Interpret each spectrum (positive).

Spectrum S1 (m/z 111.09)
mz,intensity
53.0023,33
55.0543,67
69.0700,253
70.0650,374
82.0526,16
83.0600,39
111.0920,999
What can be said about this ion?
Low-mass fragments fit 83.0600 C4H7N2+, 70.0650 C4H8N+, 69.0700 C5H9+, 55.0543 C4H7+. No formula scored well. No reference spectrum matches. It comes off at 1433 s.

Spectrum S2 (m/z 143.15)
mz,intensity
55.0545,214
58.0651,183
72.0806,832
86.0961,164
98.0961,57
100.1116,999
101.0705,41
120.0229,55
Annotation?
Possibly a dimer of the ion at 72.0806. No formula scored well. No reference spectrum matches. It comes off at 1428 s.

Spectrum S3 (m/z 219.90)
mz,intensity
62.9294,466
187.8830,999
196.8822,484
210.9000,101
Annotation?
Reads as inorganic or metal-containing ion. Estimated probability 0.80. It comes off at 1426 s.

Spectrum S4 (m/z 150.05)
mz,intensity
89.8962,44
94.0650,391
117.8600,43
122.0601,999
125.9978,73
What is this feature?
No formula scored well. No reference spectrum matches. It comes off at 1428 s.

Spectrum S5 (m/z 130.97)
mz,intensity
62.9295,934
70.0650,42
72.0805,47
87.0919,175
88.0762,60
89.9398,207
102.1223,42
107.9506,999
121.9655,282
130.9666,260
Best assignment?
Reads as inorganic or metal-containing ion. Estimated probability 0.80. It comes off at 1426 s.

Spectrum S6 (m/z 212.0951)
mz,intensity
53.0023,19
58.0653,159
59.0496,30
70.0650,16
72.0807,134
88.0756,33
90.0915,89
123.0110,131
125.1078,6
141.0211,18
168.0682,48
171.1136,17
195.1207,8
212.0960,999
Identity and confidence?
Low-mass fragments fit 90.0915 C4H12NO+, 88.0756 C4H10NO+, 72.0807 C4H10N+, 70.0650 C4H8N+, 59.0496 C3H7O+, 58.0653 C3H8N+. No formula scored well. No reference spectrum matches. It comes off at 1440 s.

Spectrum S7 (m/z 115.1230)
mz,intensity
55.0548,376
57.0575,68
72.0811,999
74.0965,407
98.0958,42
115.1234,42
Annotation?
Low-mass fragments fit 74.0965 C4H12N+, 72.0811 C4H10N+. No formula scored well. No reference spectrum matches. It comes off at 1427 s.

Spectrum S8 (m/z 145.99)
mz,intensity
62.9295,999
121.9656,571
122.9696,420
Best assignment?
Reads as inorganic or metal-containing ion. Estimated probability 0.80. It comes off at 1439 s.

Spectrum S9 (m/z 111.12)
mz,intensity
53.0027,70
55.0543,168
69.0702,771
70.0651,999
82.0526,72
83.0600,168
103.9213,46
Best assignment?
No formula scored well. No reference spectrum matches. It comes off at 1428 s.

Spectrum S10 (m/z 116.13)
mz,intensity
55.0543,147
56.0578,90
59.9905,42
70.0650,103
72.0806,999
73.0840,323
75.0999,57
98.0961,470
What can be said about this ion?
Low-mass fragments fit 72.0806 C4H10N+. No formula scored well. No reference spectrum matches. It comes off at 1436 s.

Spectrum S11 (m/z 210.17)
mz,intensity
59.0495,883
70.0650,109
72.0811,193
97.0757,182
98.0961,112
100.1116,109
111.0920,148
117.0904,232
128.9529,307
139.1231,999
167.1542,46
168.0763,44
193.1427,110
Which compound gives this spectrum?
Low-mass fragments fit 139.1231 C8H15N2+, 111.0920 C6H11N2+, 97.0757 C5H9N2+. No formula scored well. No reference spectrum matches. It comes off at 1435 s.

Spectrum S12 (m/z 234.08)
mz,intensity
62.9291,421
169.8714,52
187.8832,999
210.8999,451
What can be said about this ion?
Reads as inorganic or metal-containing ion. Estimated probability 0.80. It comes off at 1429 s.

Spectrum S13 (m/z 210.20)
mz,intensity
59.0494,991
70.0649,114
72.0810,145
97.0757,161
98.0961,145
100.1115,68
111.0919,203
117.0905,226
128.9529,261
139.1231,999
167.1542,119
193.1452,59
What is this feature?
No formula scored well. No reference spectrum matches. It comes off at 1433 s.

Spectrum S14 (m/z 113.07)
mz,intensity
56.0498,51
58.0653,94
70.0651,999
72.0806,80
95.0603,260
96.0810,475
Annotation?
Low-mass fragments fit 95.0603 C5H7N2+, 70.0651 C4H8N+, 58.0653 C3H8N+, 56.0498 C3H6N+. No formula scored well. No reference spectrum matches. It comes off at 1429 s.

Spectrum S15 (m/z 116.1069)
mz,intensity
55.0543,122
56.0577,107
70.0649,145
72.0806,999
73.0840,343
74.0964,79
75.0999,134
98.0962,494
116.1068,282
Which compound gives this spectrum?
Low-mass fragments fit 98.0962 C6H12N+, 74.0964 C4H12N+, 72.0806 C4H10N+, 70.0649 C4H8N+, 55.0543 C4H7+. No formula scored well. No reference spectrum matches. It comes off at 1434 s.

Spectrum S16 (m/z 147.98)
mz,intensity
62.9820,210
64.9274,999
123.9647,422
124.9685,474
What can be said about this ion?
Reads as inorganic or metal-containing ion. Estimated probability 0.80. It comes off at 1432 s.

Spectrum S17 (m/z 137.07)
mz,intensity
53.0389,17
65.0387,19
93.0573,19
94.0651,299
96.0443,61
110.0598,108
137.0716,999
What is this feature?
Low-mass fragments fit 110.0598 C6H8NO+, 96.0443 C5H6NO+, 94.0651 C6H8N+, 65.0387 C5H5+, 53.0389 C4H5+. No formula scored well. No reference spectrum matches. It comes off at 1436 s.

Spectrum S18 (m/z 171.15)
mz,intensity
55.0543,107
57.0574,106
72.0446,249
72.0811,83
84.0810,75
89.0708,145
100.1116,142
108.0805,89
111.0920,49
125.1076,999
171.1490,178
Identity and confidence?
Low-mass fragments fit 125.1076 C7H13N2+, 89.0708 C3H9N2O+, 84.0810 C5H10N+, 72.0811 C4H10N+, 72.0446 C3H6NO+, 55.0543 C4H7+. No formula scored well. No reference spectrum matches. It comes off at 1427 s.

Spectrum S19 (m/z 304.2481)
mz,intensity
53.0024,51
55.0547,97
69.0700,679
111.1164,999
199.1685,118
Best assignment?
Low-mass fragments fit 111.1164 C8H15+, 69.0700 C5H9+. No formula scored well. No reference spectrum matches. It comes off at 1435 s.

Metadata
Source: Homo sapiens
MS platform: Q Exactive
Study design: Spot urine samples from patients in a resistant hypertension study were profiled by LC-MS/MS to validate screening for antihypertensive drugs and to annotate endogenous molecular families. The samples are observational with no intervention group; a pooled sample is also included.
Smoking: NonSmoker
Method: pHILIC, Q Exactive, positive mode MS/MS
Clinical group: resistant hypertension patients
Extract: chloroform/methanol/water (1:3:1)
Material: urine
Data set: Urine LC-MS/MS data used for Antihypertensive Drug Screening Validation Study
